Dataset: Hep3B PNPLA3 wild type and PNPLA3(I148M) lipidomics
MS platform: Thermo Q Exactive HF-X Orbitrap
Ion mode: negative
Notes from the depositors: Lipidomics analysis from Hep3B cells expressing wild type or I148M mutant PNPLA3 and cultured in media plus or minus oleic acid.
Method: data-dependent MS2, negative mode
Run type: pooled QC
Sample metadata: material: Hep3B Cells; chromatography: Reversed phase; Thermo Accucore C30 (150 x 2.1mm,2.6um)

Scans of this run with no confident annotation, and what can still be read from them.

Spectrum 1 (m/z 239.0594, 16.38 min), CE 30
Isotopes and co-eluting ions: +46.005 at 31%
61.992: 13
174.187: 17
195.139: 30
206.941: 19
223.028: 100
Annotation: Formula candidates: C8H15O6S-, score 0.28.

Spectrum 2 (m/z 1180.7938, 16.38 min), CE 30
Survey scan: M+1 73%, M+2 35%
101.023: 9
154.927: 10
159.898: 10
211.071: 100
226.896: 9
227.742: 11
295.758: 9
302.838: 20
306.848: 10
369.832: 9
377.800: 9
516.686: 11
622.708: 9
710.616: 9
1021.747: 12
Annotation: Ion formula probably C61H114NO20-.

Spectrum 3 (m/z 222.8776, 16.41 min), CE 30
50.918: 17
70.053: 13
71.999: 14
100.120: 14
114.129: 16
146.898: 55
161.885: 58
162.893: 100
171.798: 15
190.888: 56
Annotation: Reads as inorganic or metal-containing ion.

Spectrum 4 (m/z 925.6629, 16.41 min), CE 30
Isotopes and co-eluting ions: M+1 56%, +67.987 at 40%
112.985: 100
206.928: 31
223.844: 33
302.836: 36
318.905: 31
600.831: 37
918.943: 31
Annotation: Ion formula probably C49H95N2NaO10P-. This ion alone may not settle the call. Some main peaks are unassigned, so the spectrum may be mixed.

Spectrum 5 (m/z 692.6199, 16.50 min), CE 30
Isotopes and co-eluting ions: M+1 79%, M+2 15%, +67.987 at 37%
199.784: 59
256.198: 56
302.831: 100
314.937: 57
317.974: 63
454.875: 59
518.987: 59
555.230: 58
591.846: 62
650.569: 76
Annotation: Ion formula probably C43H82NO5-. Some main peaks are unassigned, so the spectrum may be mixed.

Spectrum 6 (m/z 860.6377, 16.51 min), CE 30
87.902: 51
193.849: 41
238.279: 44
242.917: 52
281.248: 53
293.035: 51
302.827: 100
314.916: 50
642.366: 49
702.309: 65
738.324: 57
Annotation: Ion formula probably C47H91NO10P-. Some main peaks are unassigned, so the spectrum may be mixed. The spectrum may be mixed.

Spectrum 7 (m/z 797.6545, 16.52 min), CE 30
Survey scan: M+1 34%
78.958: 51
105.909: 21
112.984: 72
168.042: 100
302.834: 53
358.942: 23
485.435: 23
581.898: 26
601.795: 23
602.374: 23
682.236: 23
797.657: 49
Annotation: Likely the lipid SM 41:2;O2 (C46H91N2O6P, [M-H]-). Some main peaks are unassigned, so the spectrum may be mixed.

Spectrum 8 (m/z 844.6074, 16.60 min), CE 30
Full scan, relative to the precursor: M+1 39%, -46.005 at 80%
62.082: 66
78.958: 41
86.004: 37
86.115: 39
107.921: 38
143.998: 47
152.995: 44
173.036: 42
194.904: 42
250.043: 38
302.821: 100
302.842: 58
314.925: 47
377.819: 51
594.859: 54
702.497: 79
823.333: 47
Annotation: Ion formula probably C46H87NO10P-. Some main peaks are unassigned, so the spectrum may be mixed.

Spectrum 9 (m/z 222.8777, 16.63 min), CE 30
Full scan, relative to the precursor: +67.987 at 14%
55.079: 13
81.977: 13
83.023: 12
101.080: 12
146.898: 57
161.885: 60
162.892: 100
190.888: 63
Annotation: Reads as inorganic or metal-containing ion.

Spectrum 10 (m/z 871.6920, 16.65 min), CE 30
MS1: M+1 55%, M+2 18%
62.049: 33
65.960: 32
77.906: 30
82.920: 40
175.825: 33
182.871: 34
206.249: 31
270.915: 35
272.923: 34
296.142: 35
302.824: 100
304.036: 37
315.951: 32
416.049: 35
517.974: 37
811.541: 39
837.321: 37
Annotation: Ion formula probably C49H96N2O8P-. A better scan would help confirm this. Some main peaks are unassigned, so the spectrum may be mixed.

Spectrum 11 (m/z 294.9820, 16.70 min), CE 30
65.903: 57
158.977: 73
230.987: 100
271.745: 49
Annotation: Reads as inorganic or metal-containing ion.

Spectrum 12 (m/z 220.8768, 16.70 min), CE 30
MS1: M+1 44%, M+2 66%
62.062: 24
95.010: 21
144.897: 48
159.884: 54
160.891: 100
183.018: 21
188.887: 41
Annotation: Reads as inorganic or metal-containing ion.

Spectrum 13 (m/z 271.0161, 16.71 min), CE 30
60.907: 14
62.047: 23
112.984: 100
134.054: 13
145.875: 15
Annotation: Reads as inorganic or metal-containing ion.

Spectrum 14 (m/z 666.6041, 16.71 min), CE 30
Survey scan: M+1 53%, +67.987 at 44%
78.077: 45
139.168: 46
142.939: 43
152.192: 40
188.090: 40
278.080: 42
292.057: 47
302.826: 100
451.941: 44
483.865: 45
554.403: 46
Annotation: The ion is C41H80NO5-. A better scan would help confirm this. Some main peaks are unassigned, so the spectrum may be mixed.

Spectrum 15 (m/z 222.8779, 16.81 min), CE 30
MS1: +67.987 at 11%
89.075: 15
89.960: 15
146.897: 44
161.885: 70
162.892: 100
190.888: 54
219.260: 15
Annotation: Reads as inorganic or metal-containing ion.

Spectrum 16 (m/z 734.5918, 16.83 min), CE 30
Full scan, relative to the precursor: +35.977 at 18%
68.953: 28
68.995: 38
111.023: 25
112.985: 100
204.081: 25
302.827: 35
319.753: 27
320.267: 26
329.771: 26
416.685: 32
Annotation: The ion is C42H81NNaO7-. This ion alone may not settle the call.
